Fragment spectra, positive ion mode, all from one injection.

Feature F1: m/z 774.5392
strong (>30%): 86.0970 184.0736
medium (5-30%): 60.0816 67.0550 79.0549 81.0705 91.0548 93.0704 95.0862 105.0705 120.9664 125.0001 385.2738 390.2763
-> Tentative composition C45H77NO7P+. A better scan would help confirm this. It comes off at 4.9 min.

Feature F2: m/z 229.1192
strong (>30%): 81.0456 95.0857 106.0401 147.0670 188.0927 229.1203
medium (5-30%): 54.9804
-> Tentative composition C11H13N6+. A better scan would help confirm this. It comes off at 5.0 min.

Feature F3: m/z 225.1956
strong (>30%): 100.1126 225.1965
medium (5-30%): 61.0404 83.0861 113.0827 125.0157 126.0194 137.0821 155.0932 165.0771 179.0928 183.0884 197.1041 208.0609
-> Peaks explained: 100.1126 C6H14N+, 83.0861 C6H11+. [M+H]+ of C13H24N2O, probably Dicyclohexylurea, O=C(NC1CCCCC1)NC1CCCCC1. It comes off at 5.1 min.

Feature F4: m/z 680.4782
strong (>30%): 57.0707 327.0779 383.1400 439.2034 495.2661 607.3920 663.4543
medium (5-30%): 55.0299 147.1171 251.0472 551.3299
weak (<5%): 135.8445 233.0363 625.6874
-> Assigned ions: 607.3920 C38H56O4P+, 495.2661 C30H40O4P+, 439.2034 C26H32O4P+, 327.0779 C18H16O4P+. [M+NH4]+ of C42H63O4P, probably Tris(2,4-di-tert-butylphenyl)phosphate, CC(C)(C)c1ccc(OP(=O)(Oc2ccc(C(C)(C)C)cc2C(C)(C)C)Oc2ccc(C(C)(C)C)cc2C(C)(C)C)c(C(C)(C)C)c1. It comes off at 5.1 min.
Chance of each structure for C42H63O4P [M+NH4]+: Tris(2,4-di-tert-butylphenyl)phosphate, CC(C)(C)c1ccc(OP(=O)(Oc2ccc(C(C)(C)C)cc2C(C)(C)C)Oc2ccc(C(C)(C)C)cc2C(C)(C)C)c(C(C)(C)C)c1, p=0.71; not listed, p=0.29

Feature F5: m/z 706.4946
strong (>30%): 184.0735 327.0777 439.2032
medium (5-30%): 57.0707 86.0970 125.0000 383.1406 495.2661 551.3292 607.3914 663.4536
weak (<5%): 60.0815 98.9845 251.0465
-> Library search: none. Formula: undetermined. Fragments with one fitting formula: 86.0970 C5H12N+, 57.0707 C4H9+. It comes off at 5.1 min.

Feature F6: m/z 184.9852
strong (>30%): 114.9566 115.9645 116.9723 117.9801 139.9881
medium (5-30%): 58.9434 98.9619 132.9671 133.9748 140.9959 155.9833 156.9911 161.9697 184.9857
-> Reads as inorganic or metal-containing ion. It comes off at 5.1 min.

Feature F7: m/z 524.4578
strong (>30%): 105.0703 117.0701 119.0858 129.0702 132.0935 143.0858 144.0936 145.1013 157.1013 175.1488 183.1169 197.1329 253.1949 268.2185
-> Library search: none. Candidate ion formulas, none certain: C32H63NO2P+ (score 0.12, explains 100%). Fragments with one fitting formula: 157.1013 C12H13+, 145.1013 C11H13+, 143.0858 C11H11+, 129.0702 C10H9+, 119.0858 C9H11+, 117.0701 C9H9+, 105.0703 C8H9+. It comes off at 5.1 min.

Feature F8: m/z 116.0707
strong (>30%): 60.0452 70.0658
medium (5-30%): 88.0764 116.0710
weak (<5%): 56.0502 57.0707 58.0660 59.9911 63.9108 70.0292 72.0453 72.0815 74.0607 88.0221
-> Peaks explained: 88.0764 C4H10NO+, 74.0607 C3H8NO+, 70.0658 C4H8N+, 60.0452 C2H6NO+. [M+H]+ of C5H9NO2, probably Proline, O=C(O)C1CCCN1. It comes off at 5.2 min.
Chance of each structure for C5H9NO2 [M+H]+: Proline, O=C(O)C1CCCN1, p=0.85; not listed, p=0.15

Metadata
Source: Mus musculus
Acquired on: Q Exactive Plus
Study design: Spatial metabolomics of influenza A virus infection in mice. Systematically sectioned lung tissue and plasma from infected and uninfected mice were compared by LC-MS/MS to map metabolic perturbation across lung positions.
Run details: extract: methanol-water then dichloromethane-methanol; treatment: uninfected control; method: C8 reverse phase, positive polarity, ddMS2, Q Exactive Plus; material: lung tissue; health: healthy
Title: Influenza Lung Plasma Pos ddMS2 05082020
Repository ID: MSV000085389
